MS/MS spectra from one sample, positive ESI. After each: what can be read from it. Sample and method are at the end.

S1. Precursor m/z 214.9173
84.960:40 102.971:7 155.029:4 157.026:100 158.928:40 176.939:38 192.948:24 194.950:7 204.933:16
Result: Reads as inorganic or metal-containing ion. (p = 0.80). Eluted at 78 s.

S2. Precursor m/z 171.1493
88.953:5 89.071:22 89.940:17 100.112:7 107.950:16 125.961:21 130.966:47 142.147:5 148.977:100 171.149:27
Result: Ion formula probably C9H19N2O+. Much of the strong signal is not assigned to this ion. Eluted at 68 s.

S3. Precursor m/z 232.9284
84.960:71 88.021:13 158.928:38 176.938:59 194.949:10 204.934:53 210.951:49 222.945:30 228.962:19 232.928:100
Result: Reads as inorganic or metal-containing ion. (p = 0.80). Eluted at 72 s.

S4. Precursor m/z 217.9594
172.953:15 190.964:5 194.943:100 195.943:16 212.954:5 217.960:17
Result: Reads as inorganic or metal-containing ion. (p = 0.80). Eluted at 75 s.

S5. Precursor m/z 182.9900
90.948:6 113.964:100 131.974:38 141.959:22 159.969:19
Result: Reads as inorganic or metal-containing ion. (p = 0.80). Eluted at 80 s.

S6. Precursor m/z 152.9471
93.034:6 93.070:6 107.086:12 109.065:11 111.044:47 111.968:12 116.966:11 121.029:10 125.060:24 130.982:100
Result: Reads as inorganic or metal-containing ion. A better scan would help confirm this. (p = 0.78). Eluted at 72 s.

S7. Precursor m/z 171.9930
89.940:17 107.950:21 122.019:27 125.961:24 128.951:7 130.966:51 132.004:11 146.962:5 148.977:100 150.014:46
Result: Reads as inorganic or metal-containing ion. (p = 0.80). Eluted at 67 s.

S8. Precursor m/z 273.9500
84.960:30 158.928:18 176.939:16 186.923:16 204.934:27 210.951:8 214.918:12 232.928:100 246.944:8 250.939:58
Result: Reads as inorganic or metal-containing ion. (p = 0.80). Eluted at 67 s.

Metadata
Instrument: Q Exactive
Run type: blank
Method: positive mode
Dataset: Marine DOM Hawaii K-Bay Survey
